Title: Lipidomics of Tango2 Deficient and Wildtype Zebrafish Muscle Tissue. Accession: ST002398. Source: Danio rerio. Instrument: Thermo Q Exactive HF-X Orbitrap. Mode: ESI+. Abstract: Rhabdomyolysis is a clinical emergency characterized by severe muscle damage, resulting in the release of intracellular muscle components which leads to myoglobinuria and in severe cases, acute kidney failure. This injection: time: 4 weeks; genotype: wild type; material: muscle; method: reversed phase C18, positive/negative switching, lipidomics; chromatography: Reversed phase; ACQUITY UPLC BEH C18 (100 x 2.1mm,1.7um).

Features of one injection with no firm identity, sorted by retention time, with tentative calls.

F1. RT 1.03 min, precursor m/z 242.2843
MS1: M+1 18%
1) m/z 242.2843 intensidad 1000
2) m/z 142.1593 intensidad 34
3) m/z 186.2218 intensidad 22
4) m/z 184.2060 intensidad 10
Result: [M]+ of C16H36N; best candidate, uncertain: Tetrabutylammonium, CCCC[N+](CCCC)(CCCC)CCCC. Class: Organonitrogen compounds.
Peaks: m/z 142.1593 C9H20N+; m/z 184.2060 C12H26N+ loss of C4H10; m/z 186.2218 C12H28N+ loss of C4H8; m/z 242.2843 C16H36N+ precursor
Candidates for C16H36N [M]+, with the chance of each: 0.54 Tetrabutylammonium, CCCC[N+](CCCC)(CCCC)CCCC; 0.46 something else

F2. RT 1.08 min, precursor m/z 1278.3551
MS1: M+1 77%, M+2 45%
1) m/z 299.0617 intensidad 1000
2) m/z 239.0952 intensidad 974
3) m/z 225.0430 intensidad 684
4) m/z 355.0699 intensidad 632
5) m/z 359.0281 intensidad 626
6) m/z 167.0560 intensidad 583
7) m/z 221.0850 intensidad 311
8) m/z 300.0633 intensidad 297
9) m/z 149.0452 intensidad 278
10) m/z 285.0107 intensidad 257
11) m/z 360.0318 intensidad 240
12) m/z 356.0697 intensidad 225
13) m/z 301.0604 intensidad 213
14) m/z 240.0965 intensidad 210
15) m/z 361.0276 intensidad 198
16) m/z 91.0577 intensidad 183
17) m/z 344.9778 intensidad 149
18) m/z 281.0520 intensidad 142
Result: Low-mass fragments fit 149.0452 C5H9O5+.

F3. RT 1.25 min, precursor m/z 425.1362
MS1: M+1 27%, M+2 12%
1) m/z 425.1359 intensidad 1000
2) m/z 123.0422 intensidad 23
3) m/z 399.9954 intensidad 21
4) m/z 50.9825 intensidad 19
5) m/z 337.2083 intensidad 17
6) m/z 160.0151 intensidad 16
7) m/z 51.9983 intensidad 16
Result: Ion formula probably C22H26KO6+. Another ion of the same compound would help confirm this.

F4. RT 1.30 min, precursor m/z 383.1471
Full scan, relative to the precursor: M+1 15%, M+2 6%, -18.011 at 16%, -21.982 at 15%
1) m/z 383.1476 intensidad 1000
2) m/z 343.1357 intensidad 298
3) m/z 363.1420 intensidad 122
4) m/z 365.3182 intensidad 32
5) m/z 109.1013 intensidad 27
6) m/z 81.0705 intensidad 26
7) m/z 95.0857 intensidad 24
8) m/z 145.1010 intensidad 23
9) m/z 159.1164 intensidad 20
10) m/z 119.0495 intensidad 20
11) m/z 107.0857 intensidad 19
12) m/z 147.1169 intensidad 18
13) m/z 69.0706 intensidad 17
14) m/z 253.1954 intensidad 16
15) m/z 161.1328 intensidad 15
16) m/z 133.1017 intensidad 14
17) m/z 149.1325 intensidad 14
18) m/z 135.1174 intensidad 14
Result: Ion formula probably C20H24NaO6+. Another ion of the same compound would help confirm this.

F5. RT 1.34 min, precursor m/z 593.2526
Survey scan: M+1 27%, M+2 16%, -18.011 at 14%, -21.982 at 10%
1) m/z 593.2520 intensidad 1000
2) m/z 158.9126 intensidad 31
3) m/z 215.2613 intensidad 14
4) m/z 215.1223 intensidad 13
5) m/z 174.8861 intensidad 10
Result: Ion formula probably C27H47KNaO8S+. Another ion of the same compound would help confirm this.

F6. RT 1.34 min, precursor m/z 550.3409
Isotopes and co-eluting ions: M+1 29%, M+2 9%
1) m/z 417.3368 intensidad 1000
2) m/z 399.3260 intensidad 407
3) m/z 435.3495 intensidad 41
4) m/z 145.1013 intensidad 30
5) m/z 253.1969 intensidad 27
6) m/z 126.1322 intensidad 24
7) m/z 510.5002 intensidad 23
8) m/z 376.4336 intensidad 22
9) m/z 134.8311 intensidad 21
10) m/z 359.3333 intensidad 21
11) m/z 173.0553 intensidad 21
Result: The ion is C27H52NO8S+.

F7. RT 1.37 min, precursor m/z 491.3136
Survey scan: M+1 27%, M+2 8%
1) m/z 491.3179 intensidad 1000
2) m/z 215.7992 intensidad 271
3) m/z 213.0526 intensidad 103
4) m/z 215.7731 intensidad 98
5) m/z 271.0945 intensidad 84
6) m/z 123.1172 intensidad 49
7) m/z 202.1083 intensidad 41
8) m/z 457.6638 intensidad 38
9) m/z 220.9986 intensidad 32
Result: The ion is C27H48KO5+. Another ion of the same compound would help confirm this.

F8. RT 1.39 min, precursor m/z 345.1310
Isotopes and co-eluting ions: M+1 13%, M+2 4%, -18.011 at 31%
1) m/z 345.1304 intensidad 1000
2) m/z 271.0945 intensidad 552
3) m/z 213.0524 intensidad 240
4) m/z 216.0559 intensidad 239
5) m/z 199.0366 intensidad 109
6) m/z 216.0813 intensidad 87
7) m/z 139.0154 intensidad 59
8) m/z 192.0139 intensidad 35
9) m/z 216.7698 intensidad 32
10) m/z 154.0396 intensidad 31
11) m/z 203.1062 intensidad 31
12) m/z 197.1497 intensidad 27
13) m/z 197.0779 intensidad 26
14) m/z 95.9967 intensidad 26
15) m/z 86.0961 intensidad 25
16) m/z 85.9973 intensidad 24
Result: Ion formula probably C17H22NaO6+.
Peaks: m/z 199.0366 C10H8NaO3+; m/z 213.0524 C11H10NaO3+; m/z 271.0945 C14H16NaO4+ loss of C3H6O2; m/z 345.1304 C17H22NaO6+ precursor

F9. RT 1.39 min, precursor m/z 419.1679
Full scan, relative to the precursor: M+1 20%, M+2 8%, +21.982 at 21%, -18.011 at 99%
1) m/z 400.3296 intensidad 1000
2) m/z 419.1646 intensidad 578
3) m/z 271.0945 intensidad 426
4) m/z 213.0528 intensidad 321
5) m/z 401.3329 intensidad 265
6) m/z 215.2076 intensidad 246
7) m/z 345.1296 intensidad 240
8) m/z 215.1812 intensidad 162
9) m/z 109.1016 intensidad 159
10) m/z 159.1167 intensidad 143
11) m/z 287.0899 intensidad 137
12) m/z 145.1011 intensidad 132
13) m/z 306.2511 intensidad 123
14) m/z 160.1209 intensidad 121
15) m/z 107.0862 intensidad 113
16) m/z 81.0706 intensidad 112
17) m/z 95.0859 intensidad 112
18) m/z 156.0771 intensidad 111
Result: Low-mass fragments fit 156.0771 C6H10N3O2+, 109.1016 C8H13+, 107.0862 C8H11+, 95.0859 C7H11+, 81.0706 C6H9+.

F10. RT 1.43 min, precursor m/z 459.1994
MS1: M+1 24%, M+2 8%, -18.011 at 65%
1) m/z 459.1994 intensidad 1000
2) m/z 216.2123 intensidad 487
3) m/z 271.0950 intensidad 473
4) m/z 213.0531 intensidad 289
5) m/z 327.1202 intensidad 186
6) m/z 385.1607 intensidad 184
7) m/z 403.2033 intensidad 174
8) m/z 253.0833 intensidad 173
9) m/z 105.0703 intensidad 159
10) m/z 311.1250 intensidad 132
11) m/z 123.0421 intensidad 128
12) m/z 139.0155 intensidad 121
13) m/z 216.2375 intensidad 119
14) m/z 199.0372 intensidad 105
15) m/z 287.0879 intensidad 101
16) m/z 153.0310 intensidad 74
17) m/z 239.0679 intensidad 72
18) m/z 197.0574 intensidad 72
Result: Ion formula probably C23H32NaO8+. This scan alone may not settle the call.

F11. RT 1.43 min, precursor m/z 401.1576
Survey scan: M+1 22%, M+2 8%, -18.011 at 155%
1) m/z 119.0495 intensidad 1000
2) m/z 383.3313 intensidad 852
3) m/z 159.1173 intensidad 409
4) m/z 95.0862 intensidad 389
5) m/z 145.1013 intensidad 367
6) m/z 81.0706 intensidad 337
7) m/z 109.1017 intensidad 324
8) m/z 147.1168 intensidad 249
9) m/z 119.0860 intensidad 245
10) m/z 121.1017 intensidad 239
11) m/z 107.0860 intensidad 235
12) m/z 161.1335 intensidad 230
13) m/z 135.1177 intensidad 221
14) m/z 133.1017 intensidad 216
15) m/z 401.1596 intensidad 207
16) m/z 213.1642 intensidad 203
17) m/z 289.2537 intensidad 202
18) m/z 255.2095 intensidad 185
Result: Ion formula probably C20H26NaO7+. This scan alone may not settle the call.
Peaks: m/z 81.0706 C6H9+; m/z 95.0862 C7H11+; m/z 107.0860 C8H11+; m/z 109.1017 C8H13+; m/z 119.0495 C8H7O+; m/z 119.0860 C9H11+; m/z 121.1017 C9H13+; m/z 133.1017 C10H13+; m/z 135.1177 C10H15+; m/z 145.1013 C11H13+; m/z 147.1168 C11H15+; m/z 159.1173 C12H15+; m/z 161.1335 C12H17+; m/z 213.1642 C16H21+; m/z 401.1596 C20H26NaO7+ precursor

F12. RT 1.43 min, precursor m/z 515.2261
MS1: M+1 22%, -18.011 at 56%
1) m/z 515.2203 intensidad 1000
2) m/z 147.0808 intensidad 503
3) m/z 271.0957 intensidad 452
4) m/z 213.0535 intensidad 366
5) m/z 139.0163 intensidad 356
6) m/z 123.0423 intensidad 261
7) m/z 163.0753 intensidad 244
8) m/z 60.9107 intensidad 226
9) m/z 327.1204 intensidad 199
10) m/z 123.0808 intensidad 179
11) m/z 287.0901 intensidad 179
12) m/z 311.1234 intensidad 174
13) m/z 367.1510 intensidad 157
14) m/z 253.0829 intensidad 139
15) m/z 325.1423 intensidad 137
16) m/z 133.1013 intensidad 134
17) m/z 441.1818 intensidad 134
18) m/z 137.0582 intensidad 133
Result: Low-mass fragments fit 133.1013 C10H13+, 123.0808 C8H11O+.

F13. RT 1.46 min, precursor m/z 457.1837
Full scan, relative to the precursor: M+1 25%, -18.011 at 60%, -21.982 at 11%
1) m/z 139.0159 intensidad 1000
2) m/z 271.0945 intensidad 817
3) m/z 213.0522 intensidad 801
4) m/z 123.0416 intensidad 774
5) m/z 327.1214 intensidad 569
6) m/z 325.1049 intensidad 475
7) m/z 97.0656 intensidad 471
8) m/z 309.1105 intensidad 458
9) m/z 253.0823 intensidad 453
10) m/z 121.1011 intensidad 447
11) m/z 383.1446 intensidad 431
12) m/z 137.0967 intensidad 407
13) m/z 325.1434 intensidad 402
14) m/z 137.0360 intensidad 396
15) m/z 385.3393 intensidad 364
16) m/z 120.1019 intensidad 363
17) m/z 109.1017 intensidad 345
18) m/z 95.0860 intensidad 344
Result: Ion formula probably C23H30NaO8+.
Peaks: m/z 95.0860 C7H11+; m/z 97.0656 C6H9O+; m/z 109.1017 C8H13+; m/z 121.1011 C9H13+; m/z 123.0416 C5H8NaO2+; m/z 137.0967 C9H13O+; m/z 213.0522 C11H10NaO3+; m/z 271.0945 C14H16NaO4+; m/z 309.1105 C17H18NaO4+; m/z 325.1434 C18H22NaO4+; m/z 327.1214 C17H20NaO5+

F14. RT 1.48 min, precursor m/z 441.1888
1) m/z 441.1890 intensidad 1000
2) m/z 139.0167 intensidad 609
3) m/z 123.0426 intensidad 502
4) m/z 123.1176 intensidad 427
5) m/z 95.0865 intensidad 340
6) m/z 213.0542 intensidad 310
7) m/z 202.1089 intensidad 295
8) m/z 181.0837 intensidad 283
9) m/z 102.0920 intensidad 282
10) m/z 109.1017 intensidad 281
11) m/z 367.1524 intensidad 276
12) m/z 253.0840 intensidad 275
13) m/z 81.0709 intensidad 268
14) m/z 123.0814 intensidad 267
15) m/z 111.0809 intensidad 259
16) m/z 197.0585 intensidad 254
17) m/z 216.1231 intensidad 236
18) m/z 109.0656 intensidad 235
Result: Ion formula probably C23H30NaO7+. Another ion of the same compound would help confirm this. The spectrum may be mixed.
Peaks: m/z 81.0709 C6H9+; m/z 95.0865 C7H11+; m/z 109.0656 C7H9O+; m/z 109.1017 C8H13+; m/z 111.0809 C7H11O+; m/z 123.0426 C5H8NaO2+; m/z 123.0814 C8H11O+; m/z 123.1176 C9H15+; m/z 181.0837 C8H14NaO3+; m/z 197.0585 C11H10NaO2+; m/z 213.0542 C11H10NaO3+; m/z 253.0840 C14H14NaO3+; m/z 367.1524 C20H24NaO5+ loss of C3H6O2; m/z 441.1890 C23H30NaO7+ precursor

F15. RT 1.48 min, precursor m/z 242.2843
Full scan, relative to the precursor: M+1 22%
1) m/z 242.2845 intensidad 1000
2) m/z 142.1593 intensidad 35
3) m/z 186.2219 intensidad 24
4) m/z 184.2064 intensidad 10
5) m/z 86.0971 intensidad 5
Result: [M]+ of C16H36N; best candidate, uncertain: Tetrabutylammonium, CCCC[N+](CCCC)(CCCC)CCCC.
Peaks: m/z 86.0971 C5H12N+; m/z 142.1593 C9H20N+; m/z 184.2064 C12H26N+ loss of C4H10; m/z 186.2219 C12H28N+ loss of C4H8; m/z 242.2845 C16H36N+ precursor
Candidates for C16H36N [M]+, with the chance of each: 0.63 Tetrabutylammonium, CCCC[N+](CCCC)(CCCC)CCCC; 0.37 something else

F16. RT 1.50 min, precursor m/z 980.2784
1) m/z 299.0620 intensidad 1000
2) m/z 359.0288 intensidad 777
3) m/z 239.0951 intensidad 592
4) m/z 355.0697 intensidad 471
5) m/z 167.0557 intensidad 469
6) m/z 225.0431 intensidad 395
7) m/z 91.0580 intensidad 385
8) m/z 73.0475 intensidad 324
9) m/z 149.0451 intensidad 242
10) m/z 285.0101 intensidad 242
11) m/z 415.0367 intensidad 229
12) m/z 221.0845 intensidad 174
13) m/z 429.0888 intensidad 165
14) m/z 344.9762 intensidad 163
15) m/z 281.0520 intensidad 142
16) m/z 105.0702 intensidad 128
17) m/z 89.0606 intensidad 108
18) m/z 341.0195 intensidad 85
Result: Low-mass fragments fit 149.0451 C5H9O5+, 105.0702 C8H9+, 89.0606 C4H9O2+.

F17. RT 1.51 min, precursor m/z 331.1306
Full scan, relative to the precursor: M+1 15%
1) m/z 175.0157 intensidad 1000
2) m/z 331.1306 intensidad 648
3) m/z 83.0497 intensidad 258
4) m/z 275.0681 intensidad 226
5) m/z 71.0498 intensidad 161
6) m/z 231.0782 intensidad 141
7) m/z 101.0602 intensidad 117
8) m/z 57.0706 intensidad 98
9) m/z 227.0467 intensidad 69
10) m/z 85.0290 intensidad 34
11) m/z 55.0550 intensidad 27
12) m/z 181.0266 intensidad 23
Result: Losses from the precursor: C4H8 to 275.0681. Low-mass fragments fit 101.0602 C5H9O2+, 83.0497 C5H7O+, 71.0498 C4H7O+, 57.0706 C4H9+. Formula candidates: C20H20NaO3+ (94% of fragment height).

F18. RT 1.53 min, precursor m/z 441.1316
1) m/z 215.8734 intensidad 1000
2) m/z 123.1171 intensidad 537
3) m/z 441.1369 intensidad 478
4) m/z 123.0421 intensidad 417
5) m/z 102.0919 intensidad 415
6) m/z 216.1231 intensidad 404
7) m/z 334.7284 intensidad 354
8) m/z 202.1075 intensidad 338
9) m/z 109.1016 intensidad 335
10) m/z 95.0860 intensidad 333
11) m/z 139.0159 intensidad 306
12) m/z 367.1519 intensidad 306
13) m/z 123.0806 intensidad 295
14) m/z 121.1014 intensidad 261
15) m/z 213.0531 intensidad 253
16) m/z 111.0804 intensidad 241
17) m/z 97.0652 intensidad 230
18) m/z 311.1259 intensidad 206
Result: Low-mass fragments fit 123.1171 C9H15+, 123.0806 C8H11O+, 121.1014 C9H13+, 109.1016 C8H13+, 102.0919 C5H12NO+, 97.0652 C6H9O+, 95.0860 C7H11+. The spectrum may be mixed.

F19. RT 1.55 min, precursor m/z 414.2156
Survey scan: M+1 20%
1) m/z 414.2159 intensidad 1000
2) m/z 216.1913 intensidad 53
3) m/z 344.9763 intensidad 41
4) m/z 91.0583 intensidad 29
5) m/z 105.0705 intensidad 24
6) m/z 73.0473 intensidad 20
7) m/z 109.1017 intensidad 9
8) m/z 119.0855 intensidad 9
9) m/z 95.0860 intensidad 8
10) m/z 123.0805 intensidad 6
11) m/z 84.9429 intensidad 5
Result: The ion is C21H33KN3O3+. Another ion of the same compound would help confirm this.

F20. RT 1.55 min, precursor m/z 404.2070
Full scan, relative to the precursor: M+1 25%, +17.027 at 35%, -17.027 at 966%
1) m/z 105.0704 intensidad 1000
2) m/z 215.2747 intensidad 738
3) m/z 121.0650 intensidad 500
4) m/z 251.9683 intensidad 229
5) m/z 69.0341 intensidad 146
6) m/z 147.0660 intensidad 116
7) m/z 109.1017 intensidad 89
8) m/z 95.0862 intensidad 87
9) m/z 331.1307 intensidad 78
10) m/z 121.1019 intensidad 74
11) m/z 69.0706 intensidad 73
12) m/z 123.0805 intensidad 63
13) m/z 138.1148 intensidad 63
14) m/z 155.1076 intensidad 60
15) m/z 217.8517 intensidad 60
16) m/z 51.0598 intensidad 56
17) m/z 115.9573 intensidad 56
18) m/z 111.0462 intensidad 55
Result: Ion formula probably C22H30NO6+.
Peaks: m/z 69.0341 C4H5O+; m/z 69.0706 C5H9+; m/z 95.0862 C7H11+; m/z 105.0704 C8H9+; m/z 109.1017 C8H13+; m/z 121.0650 C8H9O+; m/z 121.1019 C9H13+; m/z 123.0805 C8H11O+; m/z 147.0660 C6H11O4+; m/z 155.1076 C9H15O2+
Candidates for C22H26O6 [M+NH4]+, with the chance of each: 0.10 Cc1ccc(C2OC3COC(c4ccc(C)cc4)OC3C(C(O)CO)O2)cc1; 0.90 something else

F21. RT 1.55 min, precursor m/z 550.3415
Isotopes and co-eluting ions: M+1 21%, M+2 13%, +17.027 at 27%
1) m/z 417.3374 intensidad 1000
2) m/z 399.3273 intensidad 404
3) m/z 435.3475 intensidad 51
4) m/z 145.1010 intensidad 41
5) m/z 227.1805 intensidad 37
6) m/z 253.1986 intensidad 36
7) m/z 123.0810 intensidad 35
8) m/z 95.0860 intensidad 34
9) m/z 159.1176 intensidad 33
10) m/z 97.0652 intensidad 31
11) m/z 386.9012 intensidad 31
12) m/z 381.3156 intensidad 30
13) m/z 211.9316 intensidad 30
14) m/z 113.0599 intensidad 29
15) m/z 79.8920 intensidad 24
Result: The ion is C27H52NO8S+.

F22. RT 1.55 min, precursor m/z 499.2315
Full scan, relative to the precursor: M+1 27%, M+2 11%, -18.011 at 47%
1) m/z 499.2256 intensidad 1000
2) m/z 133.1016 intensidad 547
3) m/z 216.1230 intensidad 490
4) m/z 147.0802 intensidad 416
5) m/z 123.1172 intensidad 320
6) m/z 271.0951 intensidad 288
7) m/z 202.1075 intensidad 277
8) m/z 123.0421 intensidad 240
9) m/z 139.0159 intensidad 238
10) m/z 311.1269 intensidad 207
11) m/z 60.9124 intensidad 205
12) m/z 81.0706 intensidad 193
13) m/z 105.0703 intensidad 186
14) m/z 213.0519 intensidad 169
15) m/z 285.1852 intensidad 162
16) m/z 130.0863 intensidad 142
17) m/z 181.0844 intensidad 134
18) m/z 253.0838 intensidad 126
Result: Low-mass fragments fit 133.1016 C10H13+, 123.1172 C9H15+, 105.0703 C8H9+, 81.0706 C6H9+.

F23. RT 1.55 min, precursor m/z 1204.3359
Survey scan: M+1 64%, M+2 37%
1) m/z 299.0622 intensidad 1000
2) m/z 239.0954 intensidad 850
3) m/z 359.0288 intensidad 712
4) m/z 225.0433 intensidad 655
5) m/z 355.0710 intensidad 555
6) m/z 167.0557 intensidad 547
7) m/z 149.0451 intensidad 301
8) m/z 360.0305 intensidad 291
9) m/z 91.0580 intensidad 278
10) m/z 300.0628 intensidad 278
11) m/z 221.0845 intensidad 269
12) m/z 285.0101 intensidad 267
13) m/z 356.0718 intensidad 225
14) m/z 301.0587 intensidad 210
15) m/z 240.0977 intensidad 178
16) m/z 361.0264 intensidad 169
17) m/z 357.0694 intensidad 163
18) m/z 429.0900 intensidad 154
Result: Low-mass fragments fit 149.0451 C5H9O5+.

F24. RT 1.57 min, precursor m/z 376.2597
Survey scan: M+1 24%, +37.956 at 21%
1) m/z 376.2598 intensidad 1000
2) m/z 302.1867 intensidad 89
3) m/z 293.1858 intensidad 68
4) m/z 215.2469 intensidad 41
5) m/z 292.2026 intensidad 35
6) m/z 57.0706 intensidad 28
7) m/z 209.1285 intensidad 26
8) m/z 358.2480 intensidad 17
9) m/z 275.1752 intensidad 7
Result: Likely CC(C)(C)C(=O)Nc1cc(NC(=O)C(C)(C)C)cc(NC(=O)C(C)(C)C)c1 (C21H33N3O3, [M+H]+).
Peaks: m/z 57.0706 C4H9+ from *C(C)(C)C; m/z 209.1285 C11H17N2O2+; m/z 292.2026 C16H26N3O2+ from *Nc1cc(NC(=O)C(C)(C)C)cc(NC(=O)C(C)(C)C)c1; m/z 302.1867 C17H24N3O2+ loss of C4H10O; m/z 376.2598 C21H34N3O3+ precursor
Candidates for C21H33N3O3 [M+H]+, with the chance of each: 0.75 CC(C)(C)C(=O)Nc1cc(NC(=O)C(C)(C)C)cc(NC(=O)C(C)(C)C)c1; 0.25 something else

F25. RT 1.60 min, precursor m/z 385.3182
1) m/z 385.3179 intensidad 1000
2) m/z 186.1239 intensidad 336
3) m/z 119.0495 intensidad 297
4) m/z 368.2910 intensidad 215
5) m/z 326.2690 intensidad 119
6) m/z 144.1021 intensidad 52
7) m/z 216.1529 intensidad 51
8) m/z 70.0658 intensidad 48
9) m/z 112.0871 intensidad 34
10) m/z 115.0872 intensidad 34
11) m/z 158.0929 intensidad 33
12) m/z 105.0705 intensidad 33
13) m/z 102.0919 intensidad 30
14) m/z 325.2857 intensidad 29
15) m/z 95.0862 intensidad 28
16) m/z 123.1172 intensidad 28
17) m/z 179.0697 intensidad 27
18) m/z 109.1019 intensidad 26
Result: Likely Ethyl lauroyl arginate, CCCCCCCCCCCC(=O)NC(CCCN=C(N)N)C(=O)OCC or a close isomer (C20H40N4O3, [M+H]+). The spectrum may be mixed.
Peaks: m/z 70.0658 C4H8N+; m/z 95.0862 C7H11+; m/z 102.0919 C5H12NO+; m/z 105.0705 C8H9+; m/z 109.1019 C8H13+; m/z 112.0871 C5H10N3+; m/z 115.0872 C5H11N2O+; m/z 119.0495 C8H7O+; m/z 123.1172 C9H15+; m/z 144.1021 C7H14NO2+; m/z 158.0929 C6H12N3O2+; m/z 186.1239 C8H16N3O2+; m/z 325.2857 C19H37N2O2+ loss of CH4N2O; m/z 385.3179 C20H41N4O3+ precursor
Candidates for C20H40N4O3 [M+H]+, with the chance of each: 0.75 Ethyl lauroyl arginate, CCCCCCCCCCCC(=O)NC(CCCN=C(N)N)C(=O)OCC; 0.25 something else
